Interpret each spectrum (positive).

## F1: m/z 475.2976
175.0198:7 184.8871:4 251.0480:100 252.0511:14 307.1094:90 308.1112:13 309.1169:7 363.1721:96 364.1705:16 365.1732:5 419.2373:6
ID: Ion C28H44O4P+, likely [M+H]+ of C28H43O4P; structure open. Class: Organic phosphoric acids and derivatives. Observed at 493 s.
Peak assignments: 363.1721 C20H28O4P+ loss of C8H16; 307.1094 C16H20O4P+ loss of C12H24
Ranked candidates for C28H43O4P [M+H]+: bis(2,4-ditert-butylphenyl) hydrogen phosphate, CC(C)(C)c1ccc(OP(=O)(O)Oc2ccc(C(C)(C)C)cc2C(C)(C)C)c(C(C)(C)C)c1: 30%; bis(2,6-ditert-butylphenyl) hydrogen phosphate, CC(C)(C)c1cccc(C(C)(C)C)c1OP(=O)(O)Oc1c(C(C)(C)C)cccc1C(C)(C)C: 7%; CC(C)(C)CC(C)(C)c1ccc(OP(=O)(O)Oc2ccc(C(C)(C)CC(C)(C)C)cc2)cc1: 4%; bis(3,5-ditert-butylphenyl) hydrogen phosphate, CC(C)(C)c1cc(OP(=O)(O)Oc2cc(C(C)(C)C)cc(C(C)(C)C)c2)cc(C(C)(C)C)c1: 3%; not listed: 56%

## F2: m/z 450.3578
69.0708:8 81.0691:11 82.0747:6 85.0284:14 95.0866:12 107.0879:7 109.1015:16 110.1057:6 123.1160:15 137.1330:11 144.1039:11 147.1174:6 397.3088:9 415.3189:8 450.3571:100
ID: Ion formula C27H48NO4+; adduct and structure open. Class: Fatty Acyls. A better scan would help confirm this. Observed at 393 s.
Peak assignments: 450.3571 precursor; 397.3088 C27H41O2+ loss of 2 H2O + NH3; 147.1174 C11H15+; 137.1330 C10H17+; 123.1160 C9H15+; 109.1015 C8H13+; 85.0284 C4H5O2+; 81.0691 C6H9+; 69.0708 C5H9+

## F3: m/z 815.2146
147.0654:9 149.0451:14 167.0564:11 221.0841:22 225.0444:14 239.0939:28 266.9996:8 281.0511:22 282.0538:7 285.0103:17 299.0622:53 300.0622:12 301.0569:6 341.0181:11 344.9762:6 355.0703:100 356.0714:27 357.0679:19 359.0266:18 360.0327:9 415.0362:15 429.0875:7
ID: Fragments with one fitting formula: 167.0564 C6H7N4O2+, 147.0654 C6H11O4+. No confident formula. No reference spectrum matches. Observed at 623 s.

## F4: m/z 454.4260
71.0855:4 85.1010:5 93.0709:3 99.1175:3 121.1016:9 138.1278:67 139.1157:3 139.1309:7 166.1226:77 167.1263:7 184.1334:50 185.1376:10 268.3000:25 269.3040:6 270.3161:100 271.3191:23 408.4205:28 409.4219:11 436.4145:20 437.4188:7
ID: [M+H]+ of C28H55NO3; a weak lead is 10-(octadecylamino)-10-oxodecanoic acid, CCCCCCCCCCCCCCCCCCNC(=O)CCCCCCCCC(=O)O or something close to it. Class: Fatty Acyls. Observed at 551 s.
Peak assignments: 436.4145 C28H54NO2+ loss of H2O; 408.4205 C27H54NO+ loss of CH2O2; 270.3161 C18H40N+ loss of C10H16O3; 268.3000 C18H38N+ loss of C10H18O3; 184.1334 C10H18NO2+; 166.1226 C10H16NO+; 138.1278 C9H16N+; 121.1016 C9H13+; 85.1010 C6H13+
Ranked candidates for C28H55NO3 [M+H]+: 10-(octadecylamino)-10-oxodecanoic acid, CCCCCCCCCCCCCCCCCCNC(=O)CCCCCCCCC(=O)O: 69%; not listed: 31%

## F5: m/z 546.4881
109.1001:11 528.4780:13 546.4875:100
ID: Tentative composition C35H64NO3+. A better scan would help confirm this. Observed at 520 s.
Peak assignments: 546.4875 precursor; 528.4780 C35H62NO2+ loss of H2O
Ranked candidates for C35H63NO3 [M+H]+: CCCCCCCCCCCCCCCC(=O)NC(CO)(CO)CCc1ccc(CCCCCCCC)cc1: 27%; not listed: 73%

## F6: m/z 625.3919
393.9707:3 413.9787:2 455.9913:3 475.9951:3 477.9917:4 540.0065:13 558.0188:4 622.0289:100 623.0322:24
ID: Tentative composition C34H57O10+. The call may need more than this one scan. Much of the strong signal is not assigned to this ion. Observed at 404 s.

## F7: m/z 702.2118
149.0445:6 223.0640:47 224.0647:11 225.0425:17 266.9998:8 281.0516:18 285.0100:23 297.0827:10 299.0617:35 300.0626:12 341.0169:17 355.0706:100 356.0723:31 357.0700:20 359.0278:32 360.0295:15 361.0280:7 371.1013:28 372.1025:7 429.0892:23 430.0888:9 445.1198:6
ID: Fragments with one fitting formula: 149.0445 C5H9O5+. No confident formula. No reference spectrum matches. Observed at 567 s.

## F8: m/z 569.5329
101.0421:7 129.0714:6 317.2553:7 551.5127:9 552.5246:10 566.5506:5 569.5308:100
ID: Reads as inorganic or metal-containing ion. A better scan would help confirm this. Observed at 502 s.

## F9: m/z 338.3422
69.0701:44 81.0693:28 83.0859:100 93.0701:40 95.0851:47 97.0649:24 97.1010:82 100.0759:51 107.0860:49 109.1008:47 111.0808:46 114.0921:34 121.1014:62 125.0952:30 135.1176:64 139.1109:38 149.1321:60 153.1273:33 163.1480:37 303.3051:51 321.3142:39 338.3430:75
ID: Ion C22H44NO+, likely [M+H]+ of C22H43NO; structure open. Class: Fatty Acyls. Observed at 552 s.
Peak assignments: 338.3430 precursor; 321.3142 C22H41O+ loss of NH3; 303.3051 C22H39+ loss of H2O + NH3; 163.1480 C12H19+ loss of C10H25NO; 153.1273 C10H17O+ loss of C12H27N; 149.1321 C11H17+ loss of C11H27NO; 139.1109 C9H15O+ loss of C13H29N; 135.1176 C10H15+; 125.0952 C8H13O+; 121.1014 C9H13+; 114.0921 C6H12NO+; 111.0808 C7H11O+; 109.1008 C8H13+; 107.0860 C8H11+; 100.0759 C5H10NO+; 97.1010 C7H13+; 97.0649 C6H9O+; 95.0851 C7H11+; 93.0701 C7H9+; 83.0859 C6H11+; 81.0693 C6H9+; 69.0701 C5H9+

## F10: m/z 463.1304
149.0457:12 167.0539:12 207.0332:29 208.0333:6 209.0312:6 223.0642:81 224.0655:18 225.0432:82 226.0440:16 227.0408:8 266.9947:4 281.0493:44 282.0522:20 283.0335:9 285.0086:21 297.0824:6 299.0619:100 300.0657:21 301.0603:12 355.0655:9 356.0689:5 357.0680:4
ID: Fragments with one fitting formula: 149.0457 C6H5N4O+. No confident formula. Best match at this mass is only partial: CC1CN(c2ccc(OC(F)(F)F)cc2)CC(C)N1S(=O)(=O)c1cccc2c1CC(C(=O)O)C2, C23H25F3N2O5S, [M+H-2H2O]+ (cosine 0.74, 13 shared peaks). Observed at 464 s.

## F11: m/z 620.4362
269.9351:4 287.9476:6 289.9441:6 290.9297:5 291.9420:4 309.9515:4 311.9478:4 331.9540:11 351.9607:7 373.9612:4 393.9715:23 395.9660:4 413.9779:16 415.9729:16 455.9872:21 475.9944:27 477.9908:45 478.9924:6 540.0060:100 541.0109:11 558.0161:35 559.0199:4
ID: Tentative composition C32H62NO10+. The call may need more than this one scan. Much of the strong signal is not assigned to this ion. Observed at 402 s.

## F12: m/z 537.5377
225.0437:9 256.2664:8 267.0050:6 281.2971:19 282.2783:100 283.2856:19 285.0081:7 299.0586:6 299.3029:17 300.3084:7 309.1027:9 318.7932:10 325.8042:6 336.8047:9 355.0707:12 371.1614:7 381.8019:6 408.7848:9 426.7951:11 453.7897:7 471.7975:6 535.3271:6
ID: [M+H]+ of C34H68N2O2; a weak lead is N-[2-(hexadecanoylamino)ethyl]hexadecanamide, CCCCCCCCCCCCCCCC(=O)NCCNC(=O)CCCCCCCCCCCCCCC or something close to it. Class: Fatty Acyls. A better scan would help confirm this. Observed at 605 s.
Peak assignments: 282.2783 C18H36NO+
Ranked candidates for C34H68N2O2 [M+H]+: N-[2-(hexadecanoylamino)ethyl]hexadecanamide, CCCCCCCCCCCCCCCC(=O)NCCNC(=O)CCCCCCCCCCCCCCC: 68%; not listed: 32%

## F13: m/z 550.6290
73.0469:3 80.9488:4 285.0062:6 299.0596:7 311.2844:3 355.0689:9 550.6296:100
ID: Reads as siloxane background ion. Observed at 513 s.

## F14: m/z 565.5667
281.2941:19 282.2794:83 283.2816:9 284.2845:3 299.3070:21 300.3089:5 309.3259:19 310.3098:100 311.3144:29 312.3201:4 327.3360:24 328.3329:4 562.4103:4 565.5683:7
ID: Likely N-[2-(hexadecanoylamino)ethyl]octadecanamide, CCCCCCCCCCCCCCCCCC(=O)NCCNC(=O)CCCCCCCCCCCCCCC or a close isomer (C36H72N2O2, [M+H]+). Class: Fatty Acyls. Observed at 618 s.
Peak assignments: 565.5683 precursor; 327.3360 C20H43N2O+; 310.3098 C20H40NO+; 309.3259 C20H41N2+; 282.2794 C18H36NO+; 281.2941 C18H37N2+
Ranked candidates for C36H72N2O2 [M+H]+: N-[2-(hexadecanoylamino)ethyl]octadecanamide, CCCCCCCCCCCCCCCCCC(=O)NCCNC(=O)CCCCCCCCCCCCCCC: 73%; not listed: 27%

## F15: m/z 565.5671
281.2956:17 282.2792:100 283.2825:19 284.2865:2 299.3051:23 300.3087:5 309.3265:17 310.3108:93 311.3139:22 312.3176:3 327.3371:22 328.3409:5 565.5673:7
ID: Likely N-[2-(hexadecanoylamino)ethyl]octadecanamide, CCCCCCCCCCCCCCCCCC(=O)NCCNC(=O)CCCCCCCCCCCCCCC or a close isomer (C36H72N2O2, [M+H]+). Class: Fatty Acyls. Observed at 587 s.
Peak assignments: 565.5673 precursor; 327.3371 C20H43N2O+; 310.3108 C20H40NO+; 309.3265 C20H41N2+; 299.3051 C18H39N2O+; 282.2792 C18H36NO+; 281.2956 C18H37N2+
Ranked candidates for C36H72N2O2 [M+H]+: N-[2-(hexadecanoylamino)ethyl]octadecanamide, CCCCCCCCCCCCCCCCCC(=O)NCCNC(=O)CCCCCCCCCCCCCCC: 73%; not listed: 27%

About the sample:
Species: Acinonyx jubatus
MS platform: maXis
Sample: health: healthy; material: feces
Project: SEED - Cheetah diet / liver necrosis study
Keywords: cheetah, liver, diet, food, fecal
